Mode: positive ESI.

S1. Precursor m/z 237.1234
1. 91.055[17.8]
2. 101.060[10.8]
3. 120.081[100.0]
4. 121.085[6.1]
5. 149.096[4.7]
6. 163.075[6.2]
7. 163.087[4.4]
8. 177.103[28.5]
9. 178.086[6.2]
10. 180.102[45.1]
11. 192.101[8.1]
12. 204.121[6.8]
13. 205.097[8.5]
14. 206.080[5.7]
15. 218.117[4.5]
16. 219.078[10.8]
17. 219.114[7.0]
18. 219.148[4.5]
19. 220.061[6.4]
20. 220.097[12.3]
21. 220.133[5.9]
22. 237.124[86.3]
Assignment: Mass differences fit NH3 to 220.097, C2H4O2 to 177.103. Assigned ions: 220.097 C12H14NO3+, 180.102 C10H14NO2+, 177.103 C10H13N2O+, 120.081 C8H10N+, 101.060 C5H9O2+, 91.055 C7H7+. Tentatively methyl (2S)-2-[(2-aminoacetyl)amino]-3-phenylpropanoate, COC(=O)C(Cc1ccccc1)NC(=O)CN or a related isomer (C12H16N2O3, [M+H]+). Likely class: Carboxylic acids and derivatives. Estimated probability 0.50. It comes off at 233 s.
Ranked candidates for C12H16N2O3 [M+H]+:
methyl (2S)-2-[(2-aminoacetyl)amino]-3-phenylpropanoate, COC(=O)C(Cc1ccccc1)NC(=O)CN 17%
other 83%

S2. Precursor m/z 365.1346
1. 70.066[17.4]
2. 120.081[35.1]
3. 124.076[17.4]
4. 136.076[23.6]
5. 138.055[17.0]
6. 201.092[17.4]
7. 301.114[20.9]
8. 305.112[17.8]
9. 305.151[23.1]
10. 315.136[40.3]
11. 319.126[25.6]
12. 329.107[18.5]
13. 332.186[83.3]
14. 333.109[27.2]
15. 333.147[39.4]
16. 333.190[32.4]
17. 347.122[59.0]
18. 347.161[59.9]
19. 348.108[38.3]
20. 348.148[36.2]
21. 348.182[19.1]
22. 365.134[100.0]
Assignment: Mass differences fit NH3 to 348.108, CH4O to 333.109. Low-mass fragments fit 136.076 C8H10NO+, 124.076 C7H10NO+, 120.081 C8H10N+. Often a marker: 136.076 (tyrosine immonium), 120.081 (phenylalanine immonium); isomers are possible. Formula: undetermined. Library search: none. It comes off at 230 s.

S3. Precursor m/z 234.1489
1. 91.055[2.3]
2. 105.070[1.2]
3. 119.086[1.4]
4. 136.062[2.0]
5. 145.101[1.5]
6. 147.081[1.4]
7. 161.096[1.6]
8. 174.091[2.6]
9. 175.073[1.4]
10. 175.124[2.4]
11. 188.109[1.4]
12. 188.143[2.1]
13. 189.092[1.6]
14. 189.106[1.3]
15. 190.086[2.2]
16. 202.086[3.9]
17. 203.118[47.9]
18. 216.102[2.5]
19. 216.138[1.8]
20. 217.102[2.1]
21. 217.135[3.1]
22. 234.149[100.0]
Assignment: Tentative composition C14H20NO2+. A better scan would help confirm this. It comes off at 236 s.

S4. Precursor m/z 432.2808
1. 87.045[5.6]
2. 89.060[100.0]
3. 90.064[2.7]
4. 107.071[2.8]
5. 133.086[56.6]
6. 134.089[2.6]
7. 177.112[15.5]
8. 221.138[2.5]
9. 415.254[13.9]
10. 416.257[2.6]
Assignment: [M+NH4]+ of C18H38O10, probably Nonaethylene glycol, OCCOCCOCCOCCOCCOCCOCCOCCOCCO. Likely class: Organooxygen compounds. Estimated probability 0.88. It comes off at 237 s.
Ranked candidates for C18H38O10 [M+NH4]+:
Nonaethylene glycol, OCCOCCOCCOCCOCCOCCOCCOCCOCCO 88%
other 12%

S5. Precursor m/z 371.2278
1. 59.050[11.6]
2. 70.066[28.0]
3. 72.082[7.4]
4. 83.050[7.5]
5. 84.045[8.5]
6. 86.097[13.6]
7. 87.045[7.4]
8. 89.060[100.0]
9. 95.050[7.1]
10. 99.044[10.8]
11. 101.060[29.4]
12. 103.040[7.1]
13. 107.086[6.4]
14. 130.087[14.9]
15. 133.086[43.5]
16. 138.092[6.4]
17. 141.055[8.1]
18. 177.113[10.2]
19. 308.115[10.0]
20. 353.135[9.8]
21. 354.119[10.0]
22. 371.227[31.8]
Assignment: Low-mass fragments fit 101.060 C5H9O2+, 89.060 C4H9O2+, 70.066 C4H8N+. Often a marker: 89.060 (polyethylene glycol unit), 70.066 (proline immonium); isomers are possible. Formula: undetermined. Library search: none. It comes off at 233 s.

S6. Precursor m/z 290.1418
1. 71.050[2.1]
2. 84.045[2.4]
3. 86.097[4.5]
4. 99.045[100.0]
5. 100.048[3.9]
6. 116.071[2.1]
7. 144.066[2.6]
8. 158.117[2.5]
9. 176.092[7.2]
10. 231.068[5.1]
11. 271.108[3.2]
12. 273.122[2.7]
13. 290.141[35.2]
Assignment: Low-mass fragments fit 99.045 C5H7O2+. Ranked ion formulas (unconfirmed): C13H24NO4S+ (score 0.62, explains 61%). If right, neutral C13H23NO4S, [M+H]+. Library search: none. It comes off at 231 s.

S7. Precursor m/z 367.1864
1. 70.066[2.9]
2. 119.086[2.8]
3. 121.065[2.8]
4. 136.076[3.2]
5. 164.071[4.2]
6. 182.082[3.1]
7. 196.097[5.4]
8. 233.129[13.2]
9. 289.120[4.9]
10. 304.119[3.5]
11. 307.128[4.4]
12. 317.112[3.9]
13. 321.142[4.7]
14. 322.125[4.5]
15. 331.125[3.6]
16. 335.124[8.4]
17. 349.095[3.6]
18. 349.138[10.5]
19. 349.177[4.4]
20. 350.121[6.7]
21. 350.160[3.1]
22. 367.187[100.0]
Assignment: Mass differences fit NH3 to 350.160, H2O to 349.177. Tentative composition C18H27N2O6+. Another ion of the same compound would help confirm this. Estimated probability 0.76. It comes off at 233 s.

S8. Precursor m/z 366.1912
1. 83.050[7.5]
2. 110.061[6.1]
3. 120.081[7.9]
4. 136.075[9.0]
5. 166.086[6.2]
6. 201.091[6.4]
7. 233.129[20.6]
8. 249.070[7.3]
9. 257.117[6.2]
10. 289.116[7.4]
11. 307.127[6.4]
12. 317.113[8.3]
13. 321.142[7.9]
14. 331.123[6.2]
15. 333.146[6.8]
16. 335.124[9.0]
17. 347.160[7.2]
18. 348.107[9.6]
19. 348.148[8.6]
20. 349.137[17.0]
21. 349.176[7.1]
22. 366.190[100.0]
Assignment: Tentative composition C19H28NO6+. It comes off at 238 s.

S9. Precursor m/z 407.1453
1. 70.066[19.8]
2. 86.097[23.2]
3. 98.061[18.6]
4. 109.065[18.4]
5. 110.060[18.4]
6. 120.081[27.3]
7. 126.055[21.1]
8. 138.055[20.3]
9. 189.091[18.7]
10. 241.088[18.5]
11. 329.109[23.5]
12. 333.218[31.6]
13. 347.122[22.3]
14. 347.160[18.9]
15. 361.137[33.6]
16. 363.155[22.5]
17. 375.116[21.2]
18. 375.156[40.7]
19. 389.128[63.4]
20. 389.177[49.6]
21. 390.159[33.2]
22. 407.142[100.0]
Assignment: Low-mass fragments fit 126.055 C6H8NO2+, 120.081 C8H10N+, 86.097 C5H12N+. Often a marker: 120.081 (phenylalanine immonium), 86.097 (leucine or isoleucine immonium); isomers are possible. Formula: undetermined. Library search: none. It comes off at 230 s.

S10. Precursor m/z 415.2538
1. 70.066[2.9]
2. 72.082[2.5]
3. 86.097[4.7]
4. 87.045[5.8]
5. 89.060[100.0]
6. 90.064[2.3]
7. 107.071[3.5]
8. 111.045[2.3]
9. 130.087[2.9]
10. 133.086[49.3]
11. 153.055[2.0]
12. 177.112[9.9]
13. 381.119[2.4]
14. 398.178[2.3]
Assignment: Assigned ions: 177.112 C8H17O4+, 89.060 C4H9O2+. [M+H]+ of C18H38O10, probably Nonaethylene glycol, OCCOCCOCCOCCOCCOCCOCCOCCOCCO. Likely class: Organooxygen compounds. Estimated probability 0.89. It comes off at 236 s.
Ranked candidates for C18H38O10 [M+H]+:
Nonaethylene glycol, OCCOCCOCCOCCOCCOCCOCCOCCOCCO 89%
other 11%

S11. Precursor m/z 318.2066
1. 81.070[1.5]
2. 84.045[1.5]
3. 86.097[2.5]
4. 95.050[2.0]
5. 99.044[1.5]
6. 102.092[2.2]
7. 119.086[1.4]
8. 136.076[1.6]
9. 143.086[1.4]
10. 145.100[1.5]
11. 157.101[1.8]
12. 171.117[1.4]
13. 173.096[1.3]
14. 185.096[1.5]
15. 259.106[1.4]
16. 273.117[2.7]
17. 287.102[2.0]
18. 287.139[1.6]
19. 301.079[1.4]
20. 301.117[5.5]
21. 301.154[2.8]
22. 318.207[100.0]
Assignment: Tentative composition C19H28NO3+. Estimated probability 0.82. It comes off at 232 s.

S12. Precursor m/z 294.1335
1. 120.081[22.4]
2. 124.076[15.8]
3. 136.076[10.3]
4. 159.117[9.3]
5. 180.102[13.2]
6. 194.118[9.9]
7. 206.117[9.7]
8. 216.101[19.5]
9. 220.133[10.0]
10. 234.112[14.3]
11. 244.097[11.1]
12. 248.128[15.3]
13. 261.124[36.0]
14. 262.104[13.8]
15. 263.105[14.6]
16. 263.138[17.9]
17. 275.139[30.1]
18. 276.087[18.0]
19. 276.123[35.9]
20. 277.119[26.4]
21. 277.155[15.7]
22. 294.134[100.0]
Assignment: Mass differences fit H2O to 276.123, CH2O2 to 248.128, C2H2O3 to 220.133. Ion C15H20NO5+, likely [M+H]+ of C15H19NO5; structure open. Estimated probability 0.84. It comes off at 236 s.

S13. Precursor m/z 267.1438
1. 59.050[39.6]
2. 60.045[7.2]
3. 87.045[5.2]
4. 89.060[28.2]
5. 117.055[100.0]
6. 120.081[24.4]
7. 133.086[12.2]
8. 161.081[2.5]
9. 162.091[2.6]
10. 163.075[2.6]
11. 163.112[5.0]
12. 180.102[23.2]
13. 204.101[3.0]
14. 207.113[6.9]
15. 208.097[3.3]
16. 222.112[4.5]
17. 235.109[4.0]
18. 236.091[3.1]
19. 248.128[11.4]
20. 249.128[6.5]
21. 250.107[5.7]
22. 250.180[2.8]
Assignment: Low-mass fragments fit 120.081 C8H10N+, 117.055 C5H9O3+, 89.060 C4H9O2+. Often a marker: 120.081 (phenylalanine immonium), 89.060 (polyethylene glycol unit); isomers are possible. Formula: undetermined. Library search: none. It comes off at 231 s.

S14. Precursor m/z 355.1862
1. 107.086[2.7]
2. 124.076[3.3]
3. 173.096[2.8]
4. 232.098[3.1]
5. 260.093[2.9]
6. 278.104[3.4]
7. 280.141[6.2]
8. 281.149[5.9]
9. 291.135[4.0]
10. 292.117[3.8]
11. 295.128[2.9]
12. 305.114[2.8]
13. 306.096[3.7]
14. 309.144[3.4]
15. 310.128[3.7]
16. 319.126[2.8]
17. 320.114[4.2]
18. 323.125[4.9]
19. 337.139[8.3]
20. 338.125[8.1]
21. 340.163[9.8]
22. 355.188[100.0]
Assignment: Mass differences fit C2H6O to 309.144. Low-mass fragments fit 124.076 C7H10NO+, 107.086 C8H11+. Formula: undetermined. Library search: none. It comes off at 229 s.

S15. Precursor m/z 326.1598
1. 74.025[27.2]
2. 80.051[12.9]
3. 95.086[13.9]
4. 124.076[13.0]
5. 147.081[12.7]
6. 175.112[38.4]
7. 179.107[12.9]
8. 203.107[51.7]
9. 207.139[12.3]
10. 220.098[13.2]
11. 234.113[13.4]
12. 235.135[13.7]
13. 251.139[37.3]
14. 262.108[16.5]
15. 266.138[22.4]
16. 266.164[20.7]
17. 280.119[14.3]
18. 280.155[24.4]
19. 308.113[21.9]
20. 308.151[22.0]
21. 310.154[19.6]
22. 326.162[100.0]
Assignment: Mass differences fit H2O to 308.151, CH2O2 to 280.155, C2H6O to 280.119, C2H4O2 to 266.138. Ion C16H24NO6+, likely [M+H]+ of C16H23NO6; structure open. Estimated probability 0.79. It comes off at 230 s.

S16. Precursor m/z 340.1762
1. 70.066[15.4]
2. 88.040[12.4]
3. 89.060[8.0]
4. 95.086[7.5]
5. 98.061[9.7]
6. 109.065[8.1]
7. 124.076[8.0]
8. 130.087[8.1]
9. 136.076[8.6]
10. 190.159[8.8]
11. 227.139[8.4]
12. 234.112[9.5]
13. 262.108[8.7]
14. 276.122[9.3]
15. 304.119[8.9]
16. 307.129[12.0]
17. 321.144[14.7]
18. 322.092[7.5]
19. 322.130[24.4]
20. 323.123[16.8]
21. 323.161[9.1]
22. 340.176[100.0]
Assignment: Tentative composition C17H26NO6+. A better scan would help confirm this. Estimated probability 0.87. It comes off at 232 s.

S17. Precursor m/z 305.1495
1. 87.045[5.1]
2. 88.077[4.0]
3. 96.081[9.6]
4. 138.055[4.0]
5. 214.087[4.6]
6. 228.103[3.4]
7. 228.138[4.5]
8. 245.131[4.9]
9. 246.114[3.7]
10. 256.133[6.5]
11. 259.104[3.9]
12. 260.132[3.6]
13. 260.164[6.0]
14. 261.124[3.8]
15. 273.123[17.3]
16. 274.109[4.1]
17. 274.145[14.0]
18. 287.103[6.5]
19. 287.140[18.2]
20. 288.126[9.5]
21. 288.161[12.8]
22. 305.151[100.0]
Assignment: Mass differences fit H2O to 287.140, CH4O to 273.123, C3H9NO2 to 214.087. Fragments: 287.140 C16H19N2O3+, 96.081 C6H10N+, 87.045 C4H7O2+. Ion C16H21N2O4+, likely [M+H]+ of C16H20N2O4; structure open. Estimated probability 0.73. It comes off at 238 s.
Ranked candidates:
Tomaymycin, CC=C1CC2C(OC)Nc3cc(O)c(OC)cc3C(=O)N2C1 as [M+H]+ 27%
Lycorine, OC1C=C2CCN3Cc4cc5c(cc4C(C1O)C23)OCO5 as [M+NH4]+ 5%
other 68%

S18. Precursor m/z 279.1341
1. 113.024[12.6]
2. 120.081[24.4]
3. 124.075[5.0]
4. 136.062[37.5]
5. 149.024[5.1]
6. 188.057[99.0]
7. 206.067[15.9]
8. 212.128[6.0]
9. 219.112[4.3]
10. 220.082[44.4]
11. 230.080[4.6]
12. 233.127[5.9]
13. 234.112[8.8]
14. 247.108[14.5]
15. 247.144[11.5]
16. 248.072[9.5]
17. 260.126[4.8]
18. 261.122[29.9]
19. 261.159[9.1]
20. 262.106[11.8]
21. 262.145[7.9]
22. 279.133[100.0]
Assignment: Mass differences fit CH4O to 247.108. Low-mass fragments fit 120.081 C8H10N+, 113.024 C5H5O3+. Often a marker: 120.081 (phenylalanine immonium); isomers are possible. Formula: undetermined. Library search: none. It comes off at 237 s.

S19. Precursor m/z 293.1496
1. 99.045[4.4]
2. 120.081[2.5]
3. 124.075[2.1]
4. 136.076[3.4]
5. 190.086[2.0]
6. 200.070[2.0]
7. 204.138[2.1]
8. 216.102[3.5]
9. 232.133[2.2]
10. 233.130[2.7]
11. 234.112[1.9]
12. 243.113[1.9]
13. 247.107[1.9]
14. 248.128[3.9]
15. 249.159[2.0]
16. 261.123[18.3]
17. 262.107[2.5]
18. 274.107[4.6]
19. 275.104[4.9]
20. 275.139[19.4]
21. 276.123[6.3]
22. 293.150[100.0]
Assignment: Mass differences fit NH3 to 276.123, H2O to 275.139, CH4O to 261.123, C2H4O2 to 233.130. The ion is C15H21N2O4+. Estimated probability 0.98. It comes off at 231 s.

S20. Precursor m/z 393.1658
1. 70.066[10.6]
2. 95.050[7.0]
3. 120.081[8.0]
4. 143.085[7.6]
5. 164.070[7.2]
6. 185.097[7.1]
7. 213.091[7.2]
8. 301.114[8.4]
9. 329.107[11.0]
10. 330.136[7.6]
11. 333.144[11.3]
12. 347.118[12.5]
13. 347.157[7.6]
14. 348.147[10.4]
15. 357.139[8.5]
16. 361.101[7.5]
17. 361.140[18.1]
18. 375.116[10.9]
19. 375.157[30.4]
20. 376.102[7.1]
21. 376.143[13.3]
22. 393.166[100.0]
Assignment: Mass differences fit H2O to 375.157, CH4O to 361.140. Tentative composition C19H25N2O7+. A better scan would help confirm this. Estimated probability 0.79. It comes off at 238 s.

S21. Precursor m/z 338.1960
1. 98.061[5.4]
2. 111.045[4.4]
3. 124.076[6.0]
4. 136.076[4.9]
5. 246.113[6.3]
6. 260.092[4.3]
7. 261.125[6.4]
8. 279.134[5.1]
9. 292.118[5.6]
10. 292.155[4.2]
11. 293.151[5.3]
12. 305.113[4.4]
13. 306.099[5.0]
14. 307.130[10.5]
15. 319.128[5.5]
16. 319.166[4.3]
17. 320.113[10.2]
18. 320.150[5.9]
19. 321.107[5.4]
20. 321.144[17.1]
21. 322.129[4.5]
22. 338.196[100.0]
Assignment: Mass differences fit C2H6O to 292.155. Tentative composition C18H28NO5+. A better scan would help confirm this. It comes off at 235 s.

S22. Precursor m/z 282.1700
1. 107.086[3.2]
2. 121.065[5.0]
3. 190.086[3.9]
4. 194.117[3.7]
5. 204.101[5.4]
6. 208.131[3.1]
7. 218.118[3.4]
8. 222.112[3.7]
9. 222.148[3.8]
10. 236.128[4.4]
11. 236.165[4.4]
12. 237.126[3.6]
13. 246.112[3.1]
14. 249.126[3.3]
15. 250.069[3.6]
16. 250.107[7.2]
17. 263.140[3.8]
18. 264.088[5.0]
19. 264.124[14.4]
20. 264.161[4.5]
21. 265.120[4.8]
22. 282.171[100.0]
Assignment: Mass differences fit H2O to 264.161, CH2O2 to 236.165, C2H6O to 236.128. Ion C15H24NO4+, likely [M+H]+ of C15H23NO4; structure open. It comes off at 230 s.

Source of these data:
Source given for the study: environmental samples
Run details: material: algae extract 15% in marine DOM; extract: PPL solid-phase extraction; method: laboratory 12
Study: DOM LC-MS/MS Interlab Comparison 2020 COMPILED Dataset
